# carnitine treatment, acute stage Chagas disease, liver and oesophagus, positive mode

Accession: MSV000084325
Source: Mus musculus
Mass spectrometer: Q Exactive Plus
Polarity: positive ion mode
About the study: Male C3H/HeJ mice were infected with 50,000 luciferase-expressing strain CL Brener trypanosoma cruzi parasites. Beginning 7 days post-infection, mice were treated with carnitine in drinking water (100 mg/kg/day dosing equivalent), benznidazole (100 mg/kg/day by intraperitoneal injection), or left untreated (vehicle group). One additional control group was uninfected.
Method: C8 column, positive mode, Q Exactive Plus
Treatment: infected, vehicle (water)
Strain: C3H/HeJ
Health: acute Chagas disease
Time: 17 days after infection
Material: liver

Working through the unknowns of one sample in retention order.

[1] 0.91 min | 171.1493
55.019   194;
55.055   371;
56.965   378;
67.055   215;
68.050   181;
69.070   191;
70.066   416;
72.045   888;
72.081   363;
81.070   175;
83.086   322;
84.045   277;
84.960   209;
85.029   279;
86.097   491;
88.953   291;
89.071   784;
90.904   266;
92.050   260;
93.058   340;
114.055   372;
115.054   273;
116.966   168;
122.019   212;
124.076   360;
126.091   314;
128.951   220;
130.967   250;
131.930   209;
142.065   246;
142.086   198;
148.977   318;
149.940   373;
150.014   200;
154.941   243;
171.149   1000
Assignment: Ion C9H19N2O+, likely [M+H]+ of C9H18N2O; structure open.
Peak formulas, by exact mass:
55.019 = C3H3O+ (loss of C6H16N2)
55.055 = C4H7+ (loss of C5H12N2O)
67.055 = C5H7+ (loss of C4H12N2O)
68.050 = C4H6N+ (loss of C5H13NO)
69.070 = C5H9+ (loss of C4H10N2O)
70.066 = C4H8N+ (loss of C5H11NO)
72.045 = C3H6NO+ (loss of C6H13N)
72.081 = C4H10N+ (loss of C5H9NO)
81.070 = C6H9+ (loss of C3H10N2O)
83.086 = C6H11+ (loss of C3H8N2O)
84.045 = C4H6NO+ (loss of C5H13N)
86.097 = C5H12N+ (loss of C4H7NO)
89.071 = C3H9N2O+ (loss of C6H10)
92.050 = C6H6N+ (loss of C3H13NO)
93.058 = C6H7N+•
126.091 = C7H12NO+ (loss of C2H7N)
171.149 = C9H19N2O+ precursor

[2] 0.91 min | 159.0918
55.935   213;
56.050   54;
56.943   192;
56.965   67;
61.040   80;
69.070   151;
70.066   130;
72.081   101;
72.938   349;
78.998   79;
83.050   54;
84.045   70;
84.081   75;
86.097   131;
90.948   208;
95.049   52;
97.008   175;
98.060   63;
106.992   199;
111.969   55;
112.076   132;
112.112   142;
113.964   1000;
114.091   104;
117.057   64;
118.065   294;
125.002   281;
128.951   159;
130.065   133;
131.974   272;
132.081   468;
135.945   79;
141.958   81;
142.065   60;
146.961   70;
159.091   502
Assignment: Best ion formula, uncertain: C10H11N2+. This scan alone may not settle the call. Some main peaks are unassigned, so the spectrum may be mixed.

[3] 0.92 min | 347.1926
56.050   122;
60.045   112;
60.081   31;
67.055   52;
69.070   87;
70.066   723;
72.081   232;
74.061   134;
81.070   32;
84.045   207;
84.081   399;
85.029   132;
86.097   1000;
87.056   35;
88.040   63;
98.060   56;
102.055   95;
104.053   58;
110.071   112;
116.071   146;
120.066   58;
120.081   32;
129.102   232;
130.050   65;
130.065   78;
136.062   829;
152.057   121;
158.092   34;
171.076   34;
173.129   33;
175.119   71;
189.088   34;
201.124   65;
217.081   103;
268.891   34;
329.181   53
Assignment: Ion C14H27N4O6+, likely [M+H]+ of C14H26N4O6; structure open.
Peak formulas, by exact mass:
56.050 = C3H6N+
60.045 = C2H6NO+
67.055 = C5H7+
69.070 = C5H9+
70.066 = C4H8N+
72.081 = C4H10N+
74.061 = C3H8NO+
84.045 = C4H6NO+
84.081 = C5H10N+
85.029 = C4H5O2+
86.097 = C5H12N+
88.040 = C3H6NO2+
98.060 = C5H8NO+
102.055 = C4H8NO2+
110.071 = C5H8N3+
116.071 = C5H10NO2+
120.066 = C4H10NO3+
129.102 = C6H13N2O+
130.050 = C5H8NO3+
130.065 = C9H8N+
136.062 = C4H10NO4+
175.119 = C6H15N4O2+ (loss of C8H12O4)
201.124 = C9H17N2O3+ (loss of C5H10N2O3)
329.181 = C14H25N4O5+ (loss of H2O)

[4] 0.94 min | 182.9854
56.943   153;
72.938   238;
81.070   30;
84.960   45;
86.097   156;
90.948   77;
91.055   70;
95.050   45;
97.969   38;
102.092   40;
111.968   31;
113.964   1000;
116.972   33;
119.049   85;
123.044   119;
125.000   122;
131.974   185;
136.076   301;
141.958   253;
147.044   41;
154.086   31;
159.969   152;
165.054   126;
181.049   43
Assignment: Reads as iron adduct ion (FeC5H7N2O2+).

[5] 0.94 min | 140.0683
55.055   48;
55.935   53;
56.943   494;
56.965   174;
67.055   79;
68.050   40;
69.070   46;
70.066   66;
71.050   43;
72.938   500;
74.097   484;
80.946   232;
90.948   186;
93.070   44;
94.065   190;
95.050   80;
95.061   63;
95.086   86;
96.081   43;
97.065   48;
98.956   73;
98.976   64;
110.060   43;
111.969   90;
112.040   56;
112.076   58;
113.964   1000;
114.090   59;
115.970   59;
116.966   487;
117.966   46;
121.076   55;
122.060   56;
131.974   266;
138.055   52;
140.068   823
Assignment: Likely inorganic or metal-containing ion. This scan alone may not settle the call.

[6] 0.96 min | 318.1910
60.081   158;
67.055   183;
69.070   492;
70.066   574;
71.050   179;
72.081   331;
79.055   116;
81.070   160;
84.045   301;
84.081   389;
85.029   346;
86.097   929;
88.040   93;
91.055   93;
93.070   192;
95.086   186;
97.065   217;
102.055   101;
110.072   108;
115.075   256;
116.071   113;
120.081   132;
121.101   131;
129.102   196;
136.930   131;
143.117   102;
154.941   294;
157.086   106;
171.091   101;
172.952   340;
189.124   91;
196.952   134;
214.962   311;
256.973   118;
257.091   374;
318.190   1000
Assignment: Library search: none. Tentative formulas, best first: C15H28NO6+ (75% of fragment height). Small ions: 171.091 C11H11N2+, 121.101 C9H13+, 116.071 C5H10NO2+, 102.055 C4H8NO2+, 95.086 C7H11+, 93.070 C7H9+, 91.055 C7H7+, 88.040 C3H6NO2+, 86.097 C5H12N+, 85.029 C4H5O2+, 84.081 C5H10N+, 84.045 C4H6NO+, 81.070 C6H9+, 79.055 C6H7+, 72.081 C4H10N+, 71.050 C4H7O+, 70.066 C4H8N+, 69.070 C5H9+, 67.055 C5H7+, 60.081 C3H10N+. Often a marker: 86.097 (leucine or isoleucine immonium), 85.029 (the acylcarnitine marker), 84.081 (lysine or pipecolate immonium); isomers are possible.

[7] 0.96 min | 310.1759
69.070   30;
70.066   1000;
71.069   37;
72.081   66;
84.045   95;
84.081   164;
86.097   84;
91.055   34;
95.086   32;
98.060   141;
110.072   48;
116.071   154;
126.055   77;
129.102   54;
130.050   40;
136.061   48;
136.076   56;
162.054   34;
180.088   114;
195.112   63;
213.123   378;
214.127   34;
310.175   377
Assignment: [M+H]+ of C15H23N3O4; probably Pro-Pro-Pro, O=C(O)C1CCCN1C(=O)C1CCCN1C(=O)C1CCCN1 or a near isomer.
Ranked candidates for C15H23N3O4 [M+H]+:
Pro-Pro-Pro, O=C(O)C1CCCN1C(=O)C1CCCN1C(=O)C1CCCN1 71%
none of these 29%
Peak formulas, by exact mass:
70.066 = C4H8N+
72.081 = C4H10N+
84.045 = C4H6NO+
84.081 = C5H10N+
86.097 = C5H12N+
98.060 = C5H8NO+
110.072 = C5H8N3+
116.071 = C5H10NO2+ (loss of C10H14N2O2)
126.055 = C6H8NO2+ (loss of C9H16N2O2)
129.102 = C6H13N2O+ (loss of C9H11NO3)
136.061 = C4H10NO4+ (loss of C11H14N2)
136.076 = C8H10NO+ (loss of C7H14N2O3)
195.112 = C10H15N2O2+ (loss of C5H9NO2)
213.123 = C10H17N2O3+ (loss of C5H7NO)
310.175 = C15H24N3O4+ precursor

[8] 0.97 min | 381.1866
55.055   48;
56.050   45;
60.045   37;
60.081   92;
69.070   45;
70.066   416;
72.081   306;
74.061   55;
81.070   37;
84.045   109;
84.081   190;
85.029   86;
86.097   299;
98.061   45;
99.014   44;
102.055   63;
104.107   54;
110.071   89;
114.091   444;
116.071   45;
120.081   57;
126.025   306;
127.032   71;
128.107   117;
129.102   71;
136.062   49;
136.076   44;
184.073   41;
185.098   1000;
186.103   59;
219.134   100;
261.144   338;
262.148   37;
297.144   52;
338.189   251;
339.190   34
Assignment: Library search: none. Formula: undetermined. Mass differences fit C6H10O5 to 219.134. Small ions: 120.081 C8H10N+, 104.107 C5H14NO+, 102.055 C4H8NO2+, 86.097 C5H12N+, 85.029 C4H5O2+, 84.081 C5H10N+, 84.045 C4H6NO+, 74.061 C3H8NO+, 72.081 C4H10N+, 70.066 C4H8N+, 60.081 C3H10N+. Often a marker: 84.081 (lysine or pipecolate immonium), 70.066 (proline immonium); isomers are possible.

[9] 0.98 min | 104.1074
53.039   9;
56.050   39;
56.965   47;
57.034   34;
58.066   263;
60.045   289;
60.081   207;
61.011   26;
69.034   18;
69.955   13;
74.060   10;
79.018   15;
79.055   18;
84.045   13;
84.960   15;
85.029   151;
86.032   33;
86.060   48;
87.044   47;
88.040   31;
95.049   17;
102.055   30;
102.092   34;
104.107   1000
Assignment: Best ion formula, uncertain: C5H14NO+.
Peak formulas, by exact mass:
56.050 = C3H6N+ (loss of C2H8O)
57.034 = C3H5O+ (loss of C2H9N)
58.066 = C3H8N+ (loss of C2H6O)
60.045 = C2H6NO+ (loss of C3H8)
60.081 = C3H10N+ (loss of C2H4O)
104.107 = C5H14NO+ precursor

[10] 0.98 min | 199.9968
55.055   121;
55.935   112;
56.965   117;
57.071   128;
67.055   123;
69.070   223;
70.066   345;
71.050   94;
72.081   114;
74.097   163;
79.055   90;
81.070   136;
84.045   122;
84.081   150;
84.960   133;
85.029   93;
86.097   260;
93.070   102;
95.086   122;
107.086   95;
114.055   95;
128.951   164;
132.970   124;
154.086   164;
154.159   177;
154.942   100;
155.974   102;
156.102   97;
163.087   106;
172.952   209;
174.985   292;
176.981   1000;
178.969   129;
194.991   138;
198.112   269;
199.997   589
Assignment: Reads as iron adduct ion (FeC2H9N4O2Na+).

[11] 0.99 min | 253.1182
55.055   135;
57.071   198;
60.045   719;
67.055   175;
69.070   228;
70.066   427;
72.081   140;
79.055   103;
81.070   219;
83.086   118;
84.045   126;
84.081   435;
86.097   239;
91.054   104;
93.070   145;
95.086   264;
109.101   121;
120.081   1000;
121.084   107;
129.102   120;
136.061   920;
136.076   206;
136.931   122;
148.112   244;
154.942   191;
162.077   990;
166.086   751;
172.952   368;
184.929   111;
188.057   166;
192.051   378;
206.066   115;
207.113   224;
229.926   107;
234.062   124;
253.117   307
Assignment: Tentatively Ser-phe, NC(CO)C(=O)NC(Cc1ccccc1)C(=O)O or a related isomer (C12H16N2O4, [M+H]+).
Ranked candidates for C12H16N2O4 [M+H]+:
Ser-phe, NC(CO)C(=O)NC(Cc1ccccc1)C(=O)O 56%
none of these 44%
Peak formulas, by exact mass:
55.055 = C4H7+ (loss of C8H10N2O4)
57.071 = C4H9+ (loss of C8H8N2O4)
60.045 = C2H6NO+ (loss of C10H11NO3)
67.055 = C5H7+ (loss of C7H10N2O4)
69.070 = C5H9+ (loss of C7H8N2O4)
70.066 = C4H8N+ (loss of C8H9NO4)
72.081 = C4H10N+ (loss of C8H7NO4)
79.055 = C6H7+ (loss of C6H10N2O4)
81.070 = C6H9+ (loss of C6H8N2O4)
83.086 = C6H11+ (loss of C6H6N2O4)
84.045 = C4H6NO+ (loss of C8H11NO3)
84.081 = C5H10N+ (loss of C7H7NO4)
86.097 = C5H12N+ (loss of C7H5NO4)
91.054 = C7H7+ (loss of C5H10N2O4)
93.070 = C7H9+ (loss of C5H8N2O4)
95.086 = C7H11+ (loss of C5H6N2O4)
109.101 = C8H13+ (loss of C4H4N2O4)
120.081 = C8H10N+ (loss of C4H7NO4)
129.102 = C6H13N2O+ (loss of C6H4O3)
136.061 = C4H10NO4+ (loss of C8H7N)
136.076 = C8H10NO+ (loss of C4H7NO3)
148.112 = C10H14N+ (loss of C2H3NO4)
162.077 = C6H12NO4+ (loss of C6H5N)
166.086 = C9H12NO2+ (loss of C3H5NO2)
207.113 = C11H15N2O2+ (loss of CH2O2)
253.117 = C12H17N2O4+ precursor

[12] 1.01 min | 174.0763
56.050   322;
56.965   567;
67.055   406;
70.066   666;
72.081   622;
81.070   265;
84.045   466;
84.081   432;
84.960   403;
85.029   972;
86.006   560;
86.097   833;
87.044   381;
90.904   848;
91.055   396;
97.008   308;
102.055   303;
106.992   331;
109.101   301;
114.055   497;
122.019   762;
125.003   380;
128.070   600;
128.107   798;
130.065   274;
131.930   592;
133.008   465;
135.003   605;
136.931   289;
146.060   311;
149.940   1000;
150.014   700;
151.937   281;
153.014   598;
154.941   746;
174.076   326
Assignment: The ion is C7H12NO4+. This scan alone may not settle the call. Some main peaks are unassigned, so the spectrum may be mixed.

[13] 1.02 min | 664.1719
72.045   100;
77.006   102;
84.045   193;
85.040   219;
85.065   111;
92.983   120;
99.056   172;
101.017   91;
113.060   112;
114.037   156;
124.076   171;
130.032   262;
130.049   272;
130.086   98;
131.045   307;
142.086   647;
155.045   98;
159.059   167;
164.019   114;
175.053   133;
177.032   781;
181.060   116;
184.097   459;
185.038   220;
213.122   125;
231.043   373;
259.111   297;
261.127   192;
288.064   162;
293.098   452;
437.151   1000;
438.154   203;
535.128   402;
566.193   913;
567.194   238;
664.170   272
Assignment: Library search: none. Formula: undetermined. Mass differences fit C5H7NO3 to 535.128. Small ions: 155.045 C6H7N2O3+, 130.049 C5H8NO3+, 99.056 C4H7N2O+, 85.065 C5H9O+, 85.040 C3H5N2O+, 84.045 C4H6NO+, 72.045 C3H6NO+. Often a marker: 84.045 (glutamate or glutamine fragment); isomers are possible.

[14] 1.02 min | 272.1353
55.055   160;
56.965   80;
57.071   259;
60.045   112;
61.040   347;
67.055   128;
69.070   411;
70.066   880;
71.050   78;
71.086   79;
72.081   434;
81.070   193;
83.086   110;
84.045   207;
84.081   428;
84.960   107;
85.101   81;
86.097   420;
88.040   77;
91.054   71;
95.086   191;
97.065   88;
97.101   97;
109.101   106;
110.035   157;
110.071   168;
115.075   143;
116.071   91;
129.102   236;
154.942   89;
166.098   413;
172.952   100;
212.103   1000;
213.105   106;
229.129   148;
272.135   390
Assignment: Ion C10H18N5O4+, likely [M+H]+ of C10H17N5O4; structure open. This scan alone may not settle the call.
Peak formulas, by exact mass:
55.055 = C4H7+
57.071 = C4H9+
60.045 = C2H6NO+
67.055 = C5H7+
69.070 = C5H9+
70.066 = C4H8N+
71.050 = C4H7O+
71.086 = C5H11+
72.081 = C4H10N+
81.070 = C6H9+ (loss of C4H9N5O4)
83.086 = C6H11+ (loss of C4H7N5O4)
84.045 = C4H6NO+ (loss of C6H12N4O3)
84.081 = C5H10N+ (loss of C5H8N4O4)
85.101 = C6H13+ (loss of C4H5N5O4)
86.097 = C5H12N+ (loss of C5H6N4O4)
88.040 = C3H6NO2+ (loss of C7H12N4O2)
91.054 = C7H7+ (loss of C3H11N5O4)
95.086 = C7H11+ (loss of C3H7N5O4)
97.065 = C6H9O+ (loss of C4H9N5O3)
97.101 = C7H13+ (loss of C3H5N5O4)
110.035 = C4H4N3O+ (loss of C6H14N2O3)
110.071 = C5H8N3+ (loss of C5H10N2O4)
115.075 = C6H11O2+ (loss of C4H7N5O2)
116.071 = C5H10NO2+ (loss of C5H8N4O2)
129.102 = C6H13N2O+ (loss of C4H5N3O3)
166.098 = C8H12N3O+ (loss of C2H6N2O3)
212.103 = C9H14N3O3+ (loss of CH4N2O)
229.129 = C9H17N4O3+ (loss of HNCO)
272.135 = C10H18N5O4+ precursor

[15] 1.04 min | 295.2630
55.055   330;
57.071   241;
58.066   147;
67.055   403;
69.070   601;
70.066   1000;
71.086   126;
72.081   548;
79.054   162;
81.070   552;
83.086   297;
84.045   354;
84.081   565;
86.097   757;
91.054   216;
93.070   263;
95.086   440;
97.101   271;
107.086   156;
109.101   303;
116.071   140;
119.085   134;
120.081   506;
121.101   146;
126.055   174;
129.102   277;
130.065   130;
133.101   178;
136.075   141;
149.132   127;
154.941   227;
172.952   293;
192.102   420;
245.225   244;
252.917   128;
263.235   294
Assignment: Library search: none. Formula: undetermined. Small ions: 149.132 C11H17+, 121.101 C9H13+, 109.101 C8H13+, 107.086 C8H11+, 97.101 C7H13+, 95.086 C7H11+, 93.070 C7H9+, 91.054 C7H7+, 86.097 C5H12N+, 84.081 C5H10N+, 84.045 C4H6NO+, 83.086 C6H11+, 81.070 C6H9+, 79.054 C6H7+, 72.081 C4H10N+, 71.086 C5H11+, 70.066 C4H8N+, 69.070 C5H9+, 67.055 C5H7+, 58.066 C3H8N+, 57.071 C4H9+, 55.055 C4H7+. Often a marker: 91.054 (benzyl or tropylium), 86.097 (leucine or isoleucine immonium), 84.081 (lysine or pipecolate immonium); isomers are possible.
